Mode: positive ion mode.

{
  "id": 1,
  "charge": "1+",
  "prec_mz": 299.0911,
  "msms": [[137.0235, 4], [179.0342, 100, "C9H7O4+"], [197.0446, 17, "C9H9O5+"], [205.0497, 2], [299.0911, 14, "C17H15O5+ (precursor)"]]
}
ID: Ion formula probably C17H15O5+. Elutes at 532 s.

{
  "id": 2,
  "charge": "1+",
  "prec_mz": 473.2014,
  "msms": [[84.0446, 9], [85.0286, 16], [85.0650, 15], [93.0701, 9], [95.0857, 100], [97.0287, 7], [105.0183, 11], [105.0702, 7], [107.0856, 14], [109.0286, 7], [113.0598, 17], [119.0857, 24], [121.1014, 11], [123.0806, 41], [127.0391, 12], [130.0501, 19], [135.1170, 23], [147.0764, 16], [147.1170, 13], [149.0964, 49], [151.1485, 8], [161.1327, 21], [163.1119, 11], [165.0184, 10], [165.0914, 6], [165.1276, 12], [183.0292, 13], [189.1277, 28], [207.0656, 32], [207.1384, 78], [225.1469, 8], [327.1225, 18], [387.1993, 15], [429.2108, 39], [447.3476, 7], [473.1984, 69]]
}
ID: Neutral losses: CO2 to 429.2108, C12H20O10 to 149.0964. By mass alone: 165.1276 C11H17O+, 163.1119 C11H15O+, 161.1327 C12H17+, 151.1485 C11H19+, 149.0964 C10H13O+, 147.1170 C11H15+, 147.0764 C5H11N2O3+, 135.1170 C10H15+, 130.0501 C5H8NO3+, 127.0391 C6H7O3+, 123.0806 C8H11O+, 121.1014 C9H13+, 119.0857 C9H11+, 113.0598 C6H9O2+, 109.0286 C6H5O2+, 107.0856 C8H11+, 105.0702 C8H9+, 105.0183 C3H5O4+, 97.0287 C5H5O2+, 95.0857 C7H11+, 93.0701 C7H9+, 85.0650 C5H9O+, 85.0286 C4H5O2+, 84.0446 C4H6NO+. Elutes at 543 s.

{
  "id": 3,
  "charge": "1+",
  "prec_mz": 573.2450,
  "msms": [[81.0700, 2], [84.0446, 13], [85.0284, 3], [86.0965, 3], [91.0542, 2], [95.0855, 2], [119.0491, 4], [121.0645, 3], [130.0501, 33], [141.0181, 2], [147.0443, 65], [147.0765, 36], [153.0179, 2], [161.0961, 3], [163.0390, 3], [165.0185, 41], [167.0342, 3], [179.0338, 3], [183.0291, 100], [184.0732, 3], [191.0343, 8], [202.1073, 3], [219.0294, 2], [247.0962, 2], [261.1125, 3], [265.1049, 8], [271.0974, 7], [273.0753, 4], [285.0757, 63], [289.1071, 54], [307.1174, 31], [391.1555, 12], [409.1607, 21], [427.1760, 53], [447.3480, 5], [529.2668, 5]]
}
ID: Ranked ion formulas (unconfirmed): C29H37N2O10+, score 0.37. By mass alone: 147.0765 C5H11N2O3+, 130.0501 C5H8NO3+, 84.0446 C4H6NO+. Elutes at 547 s.

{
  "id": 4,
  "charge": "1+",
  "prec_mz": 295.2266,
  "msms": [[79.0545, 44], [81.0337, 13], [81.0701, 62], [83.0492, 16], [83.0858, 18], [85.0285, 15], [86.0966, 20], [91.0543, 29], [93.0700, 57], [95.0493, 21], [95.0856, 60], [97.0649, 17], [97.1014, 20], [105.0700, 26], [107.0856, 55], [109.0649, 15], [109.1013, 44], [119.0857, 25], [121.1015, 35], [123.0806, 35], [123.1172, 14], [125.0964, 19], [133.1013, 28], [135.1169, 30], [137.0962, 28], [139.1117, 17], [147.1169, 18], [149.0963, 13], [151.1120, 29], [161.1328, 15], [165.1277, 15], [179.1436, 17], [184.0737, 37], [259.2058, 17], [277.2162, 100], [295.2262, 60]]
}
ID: Neutral losses: H2O to 277.2162, 2 H2O to 259.2058. By mass alone: 165.1277 C11H17O+, 161.1328 C12H17+, 151.1120 C10H15O+, 149.0963 C10H13O+, 147.1169 C11H15+, 137.0962 C9H13O+, 135.1169 C10H15+, 133.1013 C10H13+, 125.0964 C8H13O+, 123.1172 C9H15+, 123.0806 C8H11O+, 121.1015 C9H13+, 119.0857 C9H11+, 109.1013 C8H13+, 109.0649 C7H9O+, 107.0856 C8H11+, 105.0700 C8H9+, 97.1014 C7H13+, 97.0649 C6H9O+, 95.0856 C7H11+, 95.0493 C6H7O+, 93.0700 C7H9+, 91.0543 C7H7+, 86.0966 C5H12N+, 85.0285 C4H5O2+, 83.0858 C6H11+, 83.0492 C5H7O+, 81.0701 C6H9+, 81.0337 C5H5O+, 79.0545 C6H7+. Elutes at 553 s.

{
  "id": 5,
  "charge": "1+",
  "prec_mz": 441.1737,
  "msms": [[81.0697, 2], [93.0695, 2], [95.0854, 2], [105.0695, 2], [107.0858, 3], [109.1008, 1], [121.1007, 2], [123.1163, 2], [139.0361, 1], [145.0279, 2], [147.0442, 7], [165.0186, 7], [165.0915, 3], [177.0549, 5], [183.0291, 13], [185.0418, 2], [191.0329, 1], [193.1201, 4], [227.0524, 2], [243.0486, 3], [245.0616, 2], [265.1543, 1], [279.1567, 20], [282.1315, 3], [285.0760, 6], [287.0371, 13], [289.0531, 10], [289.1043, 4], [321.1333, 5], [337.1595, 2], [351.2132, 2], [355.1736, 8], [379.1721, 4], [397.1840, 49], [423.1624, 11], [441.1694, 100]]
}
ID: Ranked ion formulas (unconfirmed): C19H30NaO10+, score 0.87. If right, neutral C19H30O10, [M+Na]+. Assuming C19H30NaO10+: fragments: 423.1624 C19H28NaO9+, 397.1840 C18H30NaO8+, 379.1721 C18H28NaO7+, 355.1736 C16H28NaO7+, 321.1333 C17H21O6+, 289.1043 C14H18NaO5+, 289.0531 C9H14NaO9+, 287.0371 C9H12NaO9+, 285.0760 C16H13O5+, 279.1567 C14H24NaO4+, 243.0486 C8H12NaO7+, 193.1201 C10H18NaO2+, 183.0291 C8H7O5+, 177.0549 C10H9O3+, 165.0915 C10H13O2+, 165.0186 C8H5O4+, 147.0442 C9H7O2+, 107.0858 C8H11+, 105.0695 C8H9+, 93.0695 C7H9+, 81.0697 C6H9+. Neutral losses: H2O to 423.1624, CO2 to 397.1840, C3H2O3 to 355.1736. Elutes at 560 s.

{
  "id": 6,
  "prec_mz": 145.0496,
  "msms": [[71.0132, 2], [71.0495, 21, "C4H7O+ (loss of C2H2O3)"], [81.0338, 9, "C5H5O+ (loss of CH2O2 + H2O)"], [85.0286, 15, "C4H5O2+ (loss of C2H4O2)"], [87.0078, 1], [87.0443, 1], [89.0386, 2], [91.0544, 1], [97.0285, 2], [99.0442, 90, "C5H7O2+ (loss of CH2O2)"], [100.0758, 4], [101.0235, 2], [103.9556, 7], [105.0702, 2], [115.0390, 2], [115.0544, 2], [117.0333, 1], [117.0700, 5], [121.9663, 100], [122.0193, 4], [127.0391, 22, "C6H7O3+ (loss of H2O)"], [130.0782, 2], [145.0496, 15, "C6H9O4+ (precursor)"]]
}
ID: Composition C6H9O4+; not identified further. Elutes at 575 s.

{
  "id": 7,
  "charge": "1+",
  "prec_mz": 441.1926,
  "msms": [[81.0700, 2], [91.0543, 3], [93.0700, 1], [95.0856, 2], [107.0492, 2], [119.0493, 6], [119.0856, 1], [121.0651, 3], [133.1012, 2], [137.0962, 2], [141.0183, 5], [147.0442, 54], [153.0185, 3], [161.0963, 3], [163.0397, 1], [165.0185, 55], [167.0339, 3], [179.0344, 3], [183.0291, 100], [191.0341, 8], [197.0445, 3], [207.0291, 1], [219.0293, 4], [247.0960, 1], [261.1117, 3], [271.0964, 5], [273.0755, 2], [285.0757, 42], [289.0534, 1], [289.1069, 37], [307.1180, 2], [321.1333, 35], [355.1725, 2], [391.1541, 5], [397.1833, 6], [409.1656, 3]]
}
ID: Ranked ion formulas (unconfirmed): C25H29O7+, score 0.36. Elutes at 578 s.

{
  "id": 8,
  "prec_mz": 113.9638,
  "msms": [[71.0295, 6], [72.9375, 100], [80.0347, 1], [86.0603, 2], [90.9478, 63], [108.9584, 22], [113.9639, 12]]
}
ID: Likely iron adduct ion: FeC2H4NO+. Elutes at 582 s.

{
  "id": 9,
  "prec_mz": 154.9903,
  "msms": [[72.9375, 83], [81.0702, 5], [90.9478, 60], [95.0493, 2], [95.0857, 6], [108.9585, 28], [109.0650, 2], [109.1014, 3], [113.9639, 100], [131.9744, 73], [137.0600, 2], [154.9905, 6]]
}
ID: Reads as inorganic or metal-containing ion. Elutes at 583 s.

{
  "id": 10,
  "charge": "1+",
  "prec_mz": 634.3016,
  "msms": [[71.0859, 6, "C5H11+"], [76.0219, 24, "C2H6NS+"], [81.0701, 6, "C6H9+"], [84.0447, 6, "C4H6NO+"], [95.0856, 8, "C7H11+"], [97.1014, 6, "C7H13+"], [109.1014, 14, "C8H13+"], [116.0166, 15, "C4H6NOS+"], [125.0964, 8, "C8H13O+"], [126.0373, 6, "C6H8NS+"], [130.0501, 7, "C5H8NO3+"], [144.0117, 9, "C5H6NO2S+"], [162.0224, 24, "C5H8NO3S+"], [168.0844, 8, "C9H14NS+"], [170.1001, 5, "C9H16NS+"], [173.1181, 7, "C9H17O3+"], [177.0331, 7], [179.0489, 23], [182.1000, 7, "C10H16NS+"], [212.1104, 8, "C11H18NOS+"], [231.0440, 11], [233.0594, 10], [285.1266, 28], [291.1953, 17, "C18H27O3+"], [308.0913, 7], [315.1386, 6], [323.1682, 13, "C18H27O3S+"], [348.2003, 16, "C20H30NO2S+"], [349.1840, 11, "C20H29O3S+"], [366.2104, 17, "C20H32NO3S+"], [367.1939, 18, "C20H31O4S+"], [384.2216, 7], [469.2368, 24, "C23H37N2O6S+"], [487.2480, 100, "C23H39N2O7S+"], [559.2704, 7, "C26H43N2O9S+ (loss of C2H5NO2)"], [634.2976, 8, "C28H48N3O11S+ (precursor)"]]
}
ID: Ion C28H48N3O11S+, likely [M+H]+ of C28H47N3O11S; structure open. Elutes at 584 s.
Structure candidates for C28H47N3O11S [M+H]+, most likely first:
  CCCCCC(O)C=CC1C(SCC(NC(=O)CCC(N)C(=O)O)C(=O)NCC(=O)O)CC(O)C1CC(O)CCC(=O)O (in silico), p=15%
  other, p=85%

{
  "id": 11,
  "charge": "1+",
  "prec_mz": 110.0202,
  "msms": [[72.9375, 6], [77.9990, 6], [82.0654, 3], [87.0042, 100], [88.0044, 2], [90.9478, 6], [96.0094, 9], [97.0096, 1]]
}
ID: Likely magnesium adduct ion: MgC2H4N3O+. This scan alone may not settle the call. Elutes at 586 s.

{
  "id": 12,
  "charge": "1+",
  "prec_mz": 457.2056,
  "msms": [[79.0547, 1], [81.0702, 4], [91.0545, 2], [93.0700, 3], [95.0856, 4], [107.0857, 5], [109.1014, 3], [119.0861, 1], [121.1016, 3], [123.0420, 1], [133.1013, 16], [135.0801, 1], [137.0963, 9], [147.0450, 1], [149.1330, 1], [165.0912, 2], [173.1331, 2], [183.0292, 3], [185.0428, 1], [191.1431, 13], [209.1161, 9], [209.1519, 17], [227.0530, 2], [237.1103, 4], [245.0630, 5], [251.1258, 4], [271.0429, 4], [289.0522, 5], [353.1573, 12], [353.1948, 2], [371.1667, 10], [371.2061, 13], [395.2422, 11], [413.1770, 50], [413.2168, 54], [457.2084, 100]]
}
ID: Ion formula probably C22H33O10+. This scan alone may not settle the call. Elutes at 587 s.

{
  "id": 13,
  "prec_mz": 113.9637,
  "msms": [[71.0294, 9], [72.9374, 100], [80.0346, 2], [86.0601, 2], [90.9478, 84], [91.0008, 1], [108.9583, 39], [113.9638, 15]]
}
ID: Likely iron adduct ion: FeC2H4NO+. Elutes at 591 s.

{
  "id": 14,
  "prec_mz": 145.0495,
  "msms": [[71.0130, 2], [71.0495, 21, "C4H7O+ (loss of C2H2O3)"], [80.9400, 1], [81.0337, 9, "C5H5O+ (loss of CH2O2 + H2O)"], [85.0286, 15, "C4H5O2+ (loss of C2H4O2)"], [89.0389, 1], [91.0543, 1], [97.0286, 2], [99.0442, 85, "C5H7O2+ (loss of CH2O2)"], [100.0758, 6], [101.0234, 2], [103.9557, 8], [105.0700, 2], [115.0391, 2], [115.0538, 1], [117.0700, 10], [121.9663, 100], [122.0192, 2], [127.0391, 21, "C6H7O3+ (loss of H2O)"], [145.0496, 14, "C6H9O4+ (precursor)"]]
}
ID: Composition C6H9O4+; not identified further. Elutes at 592 s.

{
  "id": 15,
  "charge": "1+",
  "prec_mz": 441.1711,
  "msms": [[81.0702, 4, "C6H9+"], [91.0544, 2, "C7H7+"], [93.0699, 3, "C7H9+"], [95.0854, 2, "C7H11+"], [107.0856, 2, "C8H11+"], [109.1011, 3, "C8H13+"], [119.0490, 2], [119.0856, 2, "C9H11+"], [123.0417, 2, "C5H8NaO2+"], [123.1169, 1], [133.1012, 2, "C10H13+"], [137.0962, 1], [141.0177, 2], [147.0442, 19, "C9H7O2+"], [165.0185, 14, "C8H5O4+"], [165.0912, 2, "C10H13O2+"], [183.0291, 43, "C8H7O5+"], [191.0342, 4, "C10H7O4+"], [193.1197, 2], [227.0526, 2, "C8H12NaO6+"], [229.0500, 3, "C13H9O4+"], [257.0444, 3], [275.0548, 2], [285.0758, 18, "C16H13O5+"], [287.0385, 3, "C9H12NaO9+"], [289.0545, 5], [289.1064, 13], [303.0489, 2], [321.0602, 3], [321.1333, 15, "C17H21O6+"], [355.1738, 10, "C16H28NaO7+ (loss of C3H2O3)"], [379.1743, 3, "C18H28NaO7+ (loss of CH2O3)"], [391.1546, 3], [397.1840, 38, "C18H30NaO8+ (loss of CO2)"], [423.1633, 4, "C19H28NaO9+ (loss of H2O)"], [441.1729, 100, "C19H30NaO10+ (precursor)"]]
}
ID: Ion C19H30NaO10+, likely [M+Na]+ of C19H30O10; structure open. This scan alone may not settle the call. Elutes at 596 s.
Structure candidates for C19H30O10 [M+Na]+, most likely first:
  CC(C)C1=CC(OC2OC(COC(=O)CC(=O)O)C(O)C(O)C2O)C(C)(O)CC1, p=12%
  C=CC(C)(O)CCC=C(C)COC1OC(COC(=O)CC(=O)O)C(O)C(O)C1O (in silico), p=4%
  other, p=84%

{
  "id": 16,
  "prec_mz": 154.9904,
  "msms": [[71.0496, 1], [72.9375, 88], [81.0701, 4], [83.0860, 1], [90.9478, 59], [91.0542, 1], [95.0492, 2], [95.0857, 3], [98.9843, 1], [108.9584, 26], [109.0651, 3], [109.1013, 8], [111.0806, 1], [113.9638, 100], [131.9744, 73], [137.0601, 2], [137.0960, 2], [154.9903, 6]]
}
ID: Reads as inorganic or metal-containing ion. Elutes at 597 s.

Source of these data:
Organism: Solanum lycopersicum
Acquired on: Q Exactive
Study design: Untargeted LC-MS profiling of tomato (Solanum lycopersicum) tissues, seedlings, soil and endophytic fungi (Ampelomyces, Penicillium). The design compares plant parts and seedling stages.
Material: Core
Extract: methanol-water (1:1)
Method: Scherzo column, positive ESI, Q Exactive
Project: Tomato Endophyte Positive Mode
